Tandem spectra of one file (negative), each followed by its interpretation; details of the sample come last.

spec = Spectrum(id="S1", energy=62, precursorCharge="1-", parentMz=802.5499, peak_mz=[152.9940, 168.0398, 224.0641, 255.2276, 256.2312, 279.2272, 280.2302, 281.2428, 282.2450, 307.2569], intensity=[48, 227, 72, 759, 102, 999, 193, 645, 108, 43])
Ion formula C43H81NO10P-; adduct and structure open. This scan alone may not settle the call. Elutes at 940 s.

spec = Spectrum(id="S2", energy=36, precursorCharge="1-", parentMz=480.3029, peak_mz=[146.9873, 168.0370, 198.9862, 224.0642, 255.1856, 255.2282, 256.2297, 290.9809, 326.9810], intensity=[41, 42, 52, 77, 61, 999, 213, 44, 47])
C25H42N3O6-; most likely C25H43N3O6 as [M-H]-. No structure assigned. Elutes at 941 s.
Candidates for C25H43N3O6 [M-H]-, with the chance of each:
- 0.48 P-Ara-C, CCCCCCCCCCCCCCCC(=O)OCC1OC(n2ccc(N)nc2=O)C(O)C1O
- 0.52 something else

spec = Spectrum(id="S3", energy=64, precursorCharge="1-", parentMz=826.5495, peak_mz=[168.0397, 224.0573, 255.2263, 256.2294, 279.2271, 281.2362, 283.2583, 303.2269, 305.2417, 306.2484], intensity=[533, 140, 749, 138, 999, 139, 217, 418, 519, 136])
Ion formula C45H81NO10P-; adduct and structure open. Elutes at 942 s.

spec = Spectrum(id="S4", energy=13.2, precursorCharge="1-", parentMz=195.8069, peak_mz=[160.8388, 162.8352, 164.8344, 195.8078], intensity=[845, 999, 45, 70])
Reads as inorganic or metal-containing ion. Elutes at 945 s.

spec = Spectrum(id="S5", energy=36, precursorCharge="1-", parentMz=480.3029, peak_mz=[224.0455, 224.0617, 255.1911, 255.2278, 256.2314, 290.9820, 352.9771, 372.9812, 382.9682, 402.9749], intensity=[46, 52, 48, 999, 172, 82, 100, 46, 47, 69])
Best ion formula, uncertain: C23H47NO7P-. This scan alone may not settle the call. Some main peaks are unassigned, so the spectrum may be mixed. Elutes at 951 s.

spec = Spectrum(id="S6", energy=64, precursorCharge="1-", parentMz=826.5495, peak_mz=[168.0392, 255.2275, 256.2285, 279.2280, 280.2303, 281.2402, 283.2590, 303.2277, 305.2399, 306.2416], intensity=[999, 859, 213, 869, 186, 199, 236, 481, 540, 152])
Ion formula C45H81NO10P-; adduct and structure open. Elutes at 952 s.

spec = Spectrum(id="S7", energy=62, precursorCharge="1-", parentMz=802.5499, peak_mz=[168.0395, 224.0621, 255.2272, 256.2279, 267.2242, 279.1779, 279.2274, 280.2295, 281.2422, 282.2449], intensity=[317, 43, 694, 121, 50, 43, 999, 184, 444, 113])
Ion formula C43H81NO10P-; adduct and structure open. This scan alone may not settle the call. Elutes at 959 s.

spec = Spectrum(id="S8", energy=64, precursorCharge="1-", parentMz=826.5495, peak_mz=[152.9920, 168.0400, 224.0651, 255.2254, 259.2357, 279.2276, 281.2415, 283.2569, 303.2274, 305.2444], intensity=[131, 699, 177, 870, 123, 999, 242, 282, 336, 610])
Ion formula C45H81NO10P-; adduct and structure open. Elutes at 962 s.

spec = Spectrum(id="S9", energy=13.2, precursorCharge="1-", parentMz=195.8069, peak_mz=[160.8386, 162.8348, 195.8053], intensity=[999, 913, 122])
Reads as inorganic or metal-containing ion. Elutes at 963 s.

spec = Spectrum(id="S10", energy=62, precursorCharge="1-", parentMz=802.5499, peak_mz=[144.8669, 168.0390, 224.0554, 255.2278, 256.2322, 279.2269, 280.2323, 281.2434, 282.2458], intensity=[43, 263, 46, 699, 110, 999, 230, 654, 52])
Ion formula C43H81NO10P-; adduct and structure open. This scan alone may not settle the call. Elutes at 969 s.

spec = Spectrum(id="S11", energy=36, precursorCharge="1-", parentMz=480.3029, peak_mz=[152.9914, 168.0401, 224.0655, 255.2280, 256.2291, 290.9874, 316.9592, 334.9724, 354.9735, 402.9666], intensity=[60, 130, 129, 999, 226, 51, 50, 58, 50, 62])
C25H42N3O6-; most likely C25H43N3O6 as [M-H]-. No structure assigned. Elutes at 969 s.
Candidates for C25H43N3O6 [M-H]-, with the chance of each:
- 0.44 P-Ara-C, CCCCCCCCCCCCCCCC(=O)OCC1OC(n2ccc(N)nc2=O)C(O)C1O
- 0.04 CCCCCCCCCCCCCCCC(=O)OC1C(CO)OC(n2ccc(N)nc2=O)C1O
- 0.52 something else

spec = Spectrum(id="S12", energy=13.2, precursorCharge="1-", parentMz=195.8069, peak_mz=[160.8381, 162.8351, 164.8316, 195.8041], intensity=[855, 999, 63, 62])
Reads as inorganic or metal-containing ion. Elutes at 973 s.

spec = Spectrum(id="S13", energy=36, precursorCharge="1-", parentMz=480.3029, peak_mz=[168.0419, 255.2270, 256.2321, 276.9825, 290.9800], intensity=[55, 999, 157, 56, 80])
Best ion formula, uncertain: C25H42N3O6-. This scan alone may not settle the call. Some main peaks are unassigned, so the spectrum may be mixed. Elutes at 979 s.

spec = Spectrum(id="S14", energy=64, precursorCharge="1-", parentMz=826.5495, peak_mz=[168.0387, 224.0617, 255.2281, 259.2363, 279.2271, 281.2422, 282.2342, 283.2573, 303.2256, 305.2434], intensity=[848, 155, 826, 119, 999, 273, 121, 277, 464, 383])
Ion formula C45H81NO10P-; adduct and structure open. Elutes at 980 s.

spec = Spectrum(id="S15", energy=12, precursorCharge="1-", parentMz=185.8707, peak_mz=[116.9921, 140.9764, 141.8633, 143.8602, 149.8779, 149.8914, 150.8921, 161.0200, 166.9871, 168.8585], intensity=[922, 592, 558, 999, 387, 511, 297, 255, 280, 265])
Reads as inorganic or metal-containing ion. This scan alone may not settle the call. Elutes at 984 s.

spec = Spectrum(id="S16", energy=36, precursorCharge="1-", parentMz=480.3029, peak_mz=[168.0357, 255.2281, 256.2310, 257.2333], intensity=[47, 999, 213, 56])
Best ion formula, uncertain: C23H47NO7P-. Some main peaks are unassigned, so the spectrum may be mixed. Elutes at 988 s.

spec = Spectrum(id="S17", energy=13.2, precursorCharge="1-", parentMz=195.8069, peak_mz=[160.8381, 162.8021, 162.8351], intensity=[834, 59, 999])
Reads as inorganic or metal-containing ion. Elutes at 992 s.

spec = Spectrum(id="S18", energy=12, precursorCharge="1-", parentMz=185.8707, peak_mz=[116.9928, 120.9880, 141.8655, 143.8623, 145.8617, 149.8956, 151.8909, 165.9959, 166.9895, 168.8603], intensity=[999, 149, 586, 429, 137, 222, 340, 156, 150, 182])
Reads as inorganic or metal-containing ion. Elutes at 994 s.

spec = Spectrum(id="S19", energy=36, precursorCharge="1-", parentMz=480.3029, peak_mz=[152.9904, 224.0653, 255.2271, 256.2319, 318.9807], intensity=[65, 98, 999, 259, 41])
Best ion formula, uncertain: C23H47NO7P-. Elutes at 996 s.

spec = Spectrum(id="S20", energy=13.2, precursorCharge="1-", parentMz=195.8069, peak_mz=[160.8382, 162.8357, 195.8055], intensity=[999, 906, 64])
Reads as inorganic or metal-containing ion. Elutes at 1000 s.

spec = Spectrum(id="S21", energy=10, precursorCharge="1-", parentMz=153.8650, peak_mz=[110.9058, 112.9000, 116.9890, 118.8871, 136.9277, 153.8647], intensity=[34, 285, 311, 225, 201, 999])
Reads as inorganic or metal-containing ion. This scan alone may not settle the call. Elutes at 1013 s.

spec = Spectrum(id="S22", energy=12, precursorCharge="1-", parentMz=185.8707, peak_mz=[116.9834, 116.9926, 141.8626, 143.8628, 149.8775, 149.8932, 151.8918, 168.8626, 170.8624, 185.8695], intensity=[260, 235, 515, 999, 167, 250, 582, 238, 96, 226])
Reads as inorganic or metal-containing ion. Elutes at 1017 s.

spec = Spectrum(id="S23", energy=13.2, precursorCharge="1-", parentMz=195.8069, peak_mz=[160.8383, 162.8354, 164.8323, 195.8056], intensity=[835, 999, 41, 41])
Reads as inorganic or metal-containing ion. Elutes at 1022 s.

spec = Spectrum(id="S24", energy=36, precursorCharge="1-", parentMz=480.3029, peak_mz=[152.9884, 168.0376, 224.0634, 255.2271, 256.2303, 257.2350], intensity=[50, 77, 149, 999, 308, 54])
Best ion formula, uncertain: C23H47NO7P-. Elutes at 1023 s.

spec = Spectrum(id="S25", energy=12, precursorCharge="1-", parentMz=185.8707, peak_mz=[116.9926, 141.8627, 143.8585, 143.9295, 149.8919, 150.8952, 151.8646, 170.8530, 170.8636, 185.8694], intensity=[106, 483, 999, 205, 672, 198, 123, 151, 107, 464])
Reads as inorganic or metal-containing ion. This scan alone may not settle the call. Elutes at 1026 s.

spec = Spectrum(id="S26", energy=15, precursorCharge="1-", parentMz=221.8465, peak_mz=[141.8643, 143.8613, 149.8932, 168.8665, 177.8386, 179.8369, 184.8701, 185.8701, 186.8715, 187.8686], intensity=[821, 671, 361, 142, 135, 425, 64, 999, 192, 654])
Reads as inorganic or metal-containing ion. Elutes at 1026 s.

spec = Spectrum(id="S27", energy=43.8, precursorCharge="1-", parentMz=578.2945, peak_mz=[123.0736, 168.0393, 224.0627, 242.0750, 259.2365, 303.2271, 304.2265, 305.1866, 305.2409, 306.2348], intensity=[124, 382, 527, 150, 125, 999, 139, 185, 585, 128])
No confident match or formula. Elutes at 1027 s.

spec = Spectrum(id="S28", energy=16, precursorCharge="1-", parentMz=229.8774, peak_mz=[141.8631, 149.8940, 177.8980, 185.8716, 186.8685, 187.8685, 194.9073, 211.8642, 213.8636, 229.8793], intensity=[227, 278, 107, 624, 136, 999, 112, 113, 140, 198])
Reads as inorganic or metal-containing ion. Elutes at 1027 s.

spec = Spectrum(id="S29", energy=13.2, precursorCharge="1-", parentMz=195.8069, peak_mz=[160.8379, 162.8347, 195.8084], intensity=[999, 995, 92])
Reads as inorganic or metal-containing ion. Elutes at 1031 s.

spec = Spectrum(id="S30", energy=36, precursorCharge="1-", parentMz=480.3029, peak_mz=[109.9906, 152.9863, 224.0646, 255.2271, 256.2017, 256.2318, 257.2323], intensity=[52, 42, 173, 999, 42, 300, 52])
Best ion formula, uncertain: C23H47NO7P-. Elutes at 1032 s.

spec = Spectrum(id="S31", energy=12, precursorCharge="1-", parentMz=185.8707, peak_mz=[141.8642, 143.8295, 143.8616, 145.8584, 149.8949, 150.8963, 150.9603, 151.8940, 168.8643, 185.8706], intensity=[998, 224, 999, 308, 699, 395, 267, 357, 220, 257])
Reads as inorganic or metal-containing ion. This scan alone may not settle the call. Elutes at 1035 s.

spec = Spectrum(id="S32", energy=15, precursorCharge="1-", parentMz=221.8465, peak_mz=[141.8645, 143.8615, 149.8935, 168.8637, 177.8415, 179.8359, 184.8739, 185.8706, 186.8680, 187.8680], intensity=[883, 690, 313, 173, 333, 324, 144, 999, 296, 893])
Reads as inorganic or metal-containing ion. Elutes at 1036 s.

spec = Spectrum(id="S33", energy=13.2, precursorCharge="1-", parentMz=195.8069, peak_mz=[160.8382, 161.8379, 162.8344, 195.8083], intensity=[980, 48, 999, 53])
Reads as inorganic or metal-containing ion. Elutes at 1039 s.

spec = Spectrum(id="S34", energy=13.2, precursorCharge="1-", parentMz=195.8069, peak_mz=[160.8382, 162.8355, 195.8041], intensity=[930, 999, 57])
Reads as inorganic or metal-containing ion. Elutes at 1051 s.

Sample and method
Source: Homo sapiens
Instrument: Agilent 6550 QTOF
This injection: material: follicular fluid; method: RPLC negative mode; clinical group: unexplained infertility; fertility status: UI; sample source: Follicular fluid
Title: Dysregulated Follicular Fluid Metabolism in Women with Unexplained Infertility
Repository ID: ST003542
